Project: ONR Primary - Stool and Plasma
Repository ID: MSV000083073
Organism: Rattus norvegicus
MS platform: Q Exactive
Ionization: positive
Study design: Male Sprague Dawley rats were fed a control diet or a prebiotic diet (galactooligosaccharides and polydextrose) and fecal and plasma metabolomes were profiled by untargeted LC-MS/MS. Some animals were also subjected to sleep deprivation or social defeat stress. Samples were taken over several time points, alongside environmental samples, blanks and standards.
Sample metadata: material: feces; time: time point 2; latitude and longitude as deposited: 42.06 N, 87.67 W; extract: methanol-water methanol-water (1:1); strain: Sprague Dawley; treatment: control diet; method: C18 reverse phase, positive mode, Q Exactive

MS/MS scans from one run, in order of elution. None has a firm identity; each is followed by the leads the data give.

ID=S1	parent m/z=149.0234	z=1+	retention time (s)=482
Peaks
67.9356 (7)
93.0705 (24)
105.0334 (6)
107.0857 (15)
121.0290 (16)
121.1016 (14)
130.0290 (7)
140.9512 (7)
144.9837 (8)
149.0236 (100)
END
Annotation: Tentative composition C8H5O3+.

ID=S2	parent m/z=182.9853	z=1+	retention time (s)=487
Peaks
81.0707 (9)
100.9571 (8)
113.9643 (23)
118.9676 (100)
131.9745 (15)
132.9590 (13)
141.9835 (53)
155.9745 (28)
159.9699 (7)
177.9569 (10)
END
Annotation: Likely inorganic or metal-containing ion. (p = 0.80)

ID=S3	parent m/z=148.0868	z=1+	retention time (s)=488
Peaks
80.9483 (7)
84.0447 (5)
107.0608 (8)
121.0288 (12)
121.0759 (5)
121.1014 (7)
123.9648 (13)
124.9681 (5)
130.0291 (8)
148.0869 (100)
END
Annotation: Tentative composition C8H10N3+.

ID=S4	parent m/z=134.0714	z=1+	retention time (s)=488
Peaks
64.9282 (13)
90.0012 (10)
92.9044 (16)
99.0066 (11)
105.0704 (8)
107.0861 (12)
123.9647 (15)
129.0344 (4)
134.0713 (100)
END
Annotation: Composition C7H8N3+; not identified further. This scan alone may not settle the call.

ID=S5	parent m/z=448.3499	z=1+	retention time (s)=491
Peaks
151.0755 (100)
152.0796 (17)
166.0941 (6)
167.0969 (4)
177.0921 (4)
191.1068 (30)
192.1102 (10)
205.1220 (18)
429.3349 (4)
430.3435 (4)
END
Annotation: C28H47O4+; most likely C28H46O4 as [M+H]+. No structure assigned. Class: Prenol lipids. The selected precursor is its M+1 isotope peak. (p = 0.92)

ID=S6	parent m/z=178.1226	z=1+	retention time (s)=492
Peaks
58.0660 (19) C3H8N+ (loss of C8H8O)
88.0221 (5)
91.0547 (12) C7H7+ (loss of C4H9NO)
95.0863 (4) C7H11+ (loss of C4H5NO)
113.9638 (4)
119.0496 (50) C8H7O+ (loss of C3H9N)
126.1123 (5)
146.9612 (7)
155.9748 (16)
178.1225 (100) C11H16NO+ (precursor)
END
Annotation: Composition C11H16NO+; not identified further. This scan alone may not settle the call. (p = 0.98).
Candidates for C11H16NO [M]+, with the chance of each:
  (2-formylphenyl)methyl-trimethylazanium, C[N+](C)(C)Cc1ccccc1C=O (0.25)
  trimethyl(phenacyl)azanium, C[N+](C)(C)CC(=O)c1ccccc1 (0.15)
  (3-formylphenyl)methyl-trimethylazanium, C[N+](C)(C)Cc1cccc(C=O)c1 (0.09)
  (4-formylphenyl)methyl-trimethylazanium, C[N+](C)(C)Cc1ccc(C=O)cc1 (0.06)
  something else (0.45)

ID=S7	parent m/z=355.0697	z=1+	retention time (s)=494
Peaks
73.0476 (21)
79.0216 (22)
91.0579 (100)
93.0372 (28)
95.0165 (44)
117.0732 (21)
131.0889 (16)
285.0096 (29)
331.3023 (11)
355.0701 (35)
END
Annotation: Likely siloxane background ion. This scan alone may not settle the call. (p = 0.93)

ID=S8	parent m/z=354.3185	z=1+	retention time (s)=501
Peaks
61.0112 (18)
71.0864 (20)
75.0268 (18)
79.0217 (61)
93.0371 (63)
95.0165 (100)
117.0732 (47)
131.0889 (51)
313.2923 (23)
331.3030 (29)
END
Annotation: Formula: undetermined. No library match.

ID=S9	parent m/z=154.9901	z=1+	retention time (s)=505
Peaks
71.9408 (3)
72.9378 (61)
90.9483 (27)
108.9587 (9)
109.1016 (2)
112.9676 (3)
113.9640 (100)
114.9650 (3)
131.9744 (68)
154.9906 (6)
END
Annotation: Likely inorganic or metal-containing ion. (p = 0.80)

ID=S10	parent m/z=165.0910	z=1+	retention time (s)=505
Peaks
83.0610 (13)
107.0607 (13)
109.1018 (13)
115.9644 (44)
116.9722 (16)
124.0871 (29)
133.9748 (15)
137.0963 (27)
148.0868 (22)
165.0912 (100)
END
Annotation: Tentative composition C10H13O2+.

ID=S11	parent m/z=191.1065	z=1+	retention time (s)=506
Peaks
97.9938 (6)
121.1015 (8) C9H13+ (loss of C3H2O2)
133.0652 (9) C9H9O+ (loss of C3H6O)
135.0802 (8) C9H11O+ (loss of C3H4O)
135.1169 (8) C10H15+ (loss of C2O2)
163.1112 (11) C11H15O+ (loss of CO)
173.0959 (7) C12H13O+ (loss of H2O)
191.1065 (100) C12H15O2+ (precursor)
END
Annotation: Composition C12H15O2+; not identified further. This scan alone may not settle the call. (p = 0.98)

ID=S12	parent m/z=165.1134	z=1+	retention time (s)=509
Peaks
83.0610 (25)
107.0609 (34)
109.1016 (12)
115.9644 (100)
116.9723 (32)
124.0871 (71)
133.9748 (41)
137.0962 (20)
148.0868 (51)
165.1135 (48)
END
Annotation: Tentative composition C8H13N4+.

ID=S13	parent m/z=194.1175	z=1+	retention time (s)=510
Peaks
58.0659 (17) C3H8N+ (loss of C8H8O2)
95.0500 (2)
107.0502 (2)
128.9270 (2)
135.0443 (60) C8H7O2+ (loss of C3H9N)
138.0662 (3)
167.0696 (4)
171.0620 (2)
194.1176 (100) C11H16NO2+ (precursor)
END
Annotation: [M]+ of C11H16NO2; best candidate, uncertain: (4-carboxyphenyl)methyl-trimethylazanium, C[N+](C)(C)Cc1ccc(C(=O)O)cc1. (p = 0.57).
Candidates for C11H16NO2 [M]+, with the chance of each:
  (4-carboxyphenyl)methyl-trimethylazanium, C[N+](C)(C)Cc1ccc(C(=O)O)cc1 (0.57)
  (3-carboxyphenyl)methyl-trimethylazanium, C[N+](C)(C)Cc1cccc(C(=O)O)c1 (0.06)
  something else (0.37)

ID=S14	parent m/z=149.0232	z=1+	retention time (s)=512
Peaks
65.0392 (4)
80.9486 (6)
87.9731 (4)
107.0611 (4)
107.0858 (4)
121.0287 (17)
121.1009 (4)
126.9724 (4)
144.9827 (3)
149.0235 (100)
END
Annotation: Composition C8H5O3+; not identified further.

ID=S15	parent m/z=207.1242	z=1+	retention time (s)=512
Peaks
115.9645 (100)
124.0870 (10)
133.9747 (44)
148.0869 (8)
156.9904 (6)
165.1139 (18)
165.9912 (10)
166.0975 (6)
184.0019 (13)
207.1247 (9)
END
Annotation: Composition C10H15N4O+; not identified further. This scan alone may not settle the call. Much of the strong signal is not assigned to this ion.

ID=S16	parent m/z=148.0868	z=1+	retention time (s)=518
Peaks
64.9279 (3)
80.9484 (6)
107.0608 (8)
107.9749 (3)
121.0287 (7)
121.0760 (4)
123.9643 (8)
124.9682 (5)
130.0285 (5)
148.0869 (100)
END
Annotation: Tentative composition C8H10N3+.

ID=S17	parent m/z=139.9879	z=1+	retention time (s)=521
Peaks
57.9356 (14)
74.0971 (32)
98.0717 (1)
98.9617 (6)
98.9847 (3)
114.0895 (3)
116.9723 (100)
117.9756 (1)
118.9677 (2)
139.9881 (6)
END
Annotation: Likely inorganic or metal-containing ion. This scan alone may not settle the call. (p = 0.78)

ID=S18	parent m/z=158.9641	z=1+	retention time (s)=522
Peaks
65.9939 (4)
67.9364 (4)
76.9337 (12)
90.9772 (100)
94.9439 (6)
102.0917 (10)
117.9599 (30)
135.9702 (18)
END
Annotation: Likely inorganic or metal-containing ion. (p = 0.80)

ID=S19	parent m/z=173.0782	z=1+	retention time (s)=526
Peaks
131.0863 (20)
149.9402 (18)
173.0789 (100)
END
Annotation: Likely inorganic or metal-containing ion. This scan alone may not settle the call. (p = 0.78)

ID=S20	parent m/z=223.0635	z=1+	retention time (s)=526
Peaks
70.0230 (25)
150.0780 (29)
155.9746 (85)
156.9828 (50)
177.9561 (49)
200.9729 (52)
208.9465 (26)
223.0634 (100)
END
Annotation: Likely inorganic or metal-containing ion. (p = 0.80)

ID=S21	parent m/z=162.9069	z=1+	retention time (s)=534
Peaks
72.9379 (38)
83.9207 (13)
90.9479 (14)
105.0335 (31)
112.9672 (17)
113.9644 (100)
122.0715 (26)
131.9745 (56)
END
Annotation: Likely inorganic or metal-containing ion. (p = 0.80)

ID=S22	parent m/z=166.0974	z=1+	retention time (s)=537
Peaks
83.0610 (11) C4H7N2+ (loss of C4H5NO)
107.0609 (13) C6H7N2+ (loss of C2H5NO)
115.9644 (80)
116.9724 (28)
124.0872 (100) C6H10N3+ (loss of C2H2O)
125.0712 (10) C6H9N2O+ (loss of C2H3N)
125.0823 (10)
133.9748 (32)
148.0873 (20) C8H10N3+ (loss of H2O)
166.0974 (43) C8H12N3O+ (precursor)
END
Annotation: C8H12N3O+; most likely C8H11N3O as [M+H]+. No structure assigned. This scan alone may not settle the call. (p = 0.88)

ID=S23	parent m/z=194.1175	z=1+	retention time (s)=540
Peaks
58.0659 (18) C3H8N+ (loss of C8H8O2)
60.9040 (3)
82.9739 (3)
84.0243 (3)
89.0602 (4)
95.0495 (3) C6H7O+ (loss of C5H9NO)
115.8856 (3)
135.0442 (61) C8H7O2+ (loss of C3H9N)
138.0663 (6)
194.1174 (100) C11H16NO2+ (precursor)
END
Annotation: Tentative composition C11H16NO2+. (p = 0.66).
Candidates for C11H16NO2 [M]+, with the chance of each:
  (3-carboxyphenyl)methyl-trimethylazanium, C[N+](C)(C)Cc1cccc(C(=O)O)c1 (0.47)
  (4-carboxyphenyl)methyl-trimethylazanium, C[N+](C)(C)Cc1ccc(C(=O)O)cc1 (0.05)
  something else (0.48)

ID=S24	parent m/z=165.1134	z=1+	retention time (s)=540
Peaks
83.0610 (39) C4H7N2+ (loss of C4H6N2)
107.0608 (33) C6H7N2+ (loss of C2H6N2)
115.9644 (78)
116.9722 (28)
124.0872 (100) C6H10N3+ (loss of C2H3N)
125.0712 (11)
125.0817 (9) C5H9N4+ (loss of C3H4)
133.9748 (35)
148.0870 (47) C8H10N3+ (loss of NH3)
165.1136 (54) C8H13N4+ (precursor)
END
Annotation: Tentative composition C8H13N4+. (p = 0.88)

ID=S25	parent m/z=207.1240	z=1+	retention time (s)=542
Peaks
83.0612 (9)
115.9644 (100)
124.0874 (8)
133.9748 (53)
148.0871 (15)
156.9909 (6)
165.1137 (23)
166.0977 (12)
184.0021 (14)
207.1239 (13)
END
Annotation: Composition C10H15N4O+; not identified further. This scan alone may not settle the call. Much of the strong signal is not assigned to this ion.

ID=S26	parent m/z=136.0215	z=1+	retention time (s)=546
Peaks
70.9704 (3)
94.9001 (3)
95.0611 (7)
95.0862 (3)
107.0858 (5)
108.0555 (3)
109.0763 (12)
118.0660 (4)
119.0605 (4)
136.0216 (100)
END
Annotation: Formula: undetermined. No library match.

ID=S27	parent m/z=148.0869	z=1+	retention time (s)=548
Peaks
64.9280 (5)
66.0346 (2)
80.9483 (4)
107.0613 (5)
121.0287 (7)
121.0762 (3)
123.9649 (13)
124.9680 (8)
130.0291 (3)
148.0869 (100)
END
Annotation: Tentative composition C8H10N3+.

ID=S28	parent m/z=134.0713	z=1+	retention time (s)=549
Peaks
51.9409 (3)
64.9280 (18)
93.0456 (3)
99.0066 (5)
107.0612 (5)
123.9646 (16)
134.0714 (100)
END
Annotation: Composition C7H8N3+; not identified further. This scan alone may not settle the call.

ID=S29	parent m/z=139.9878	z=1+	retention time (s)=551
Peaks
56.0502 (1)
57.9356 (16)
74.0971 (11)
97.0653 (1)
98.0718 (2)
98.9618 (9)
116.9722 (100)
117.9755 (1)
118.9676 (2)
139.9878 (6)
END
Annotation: Likely inorganic or metal-containing ion. This scan alone may not settle the call. (p = 0.78)

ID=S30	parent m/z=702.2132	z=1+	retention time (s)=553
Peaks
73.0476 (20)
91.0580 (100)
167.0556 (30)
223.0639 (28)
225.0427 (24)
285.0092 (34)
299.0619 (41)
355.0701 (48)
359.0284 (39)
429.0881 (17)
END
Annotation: Likely siloxane background ion. (p = 0.95)
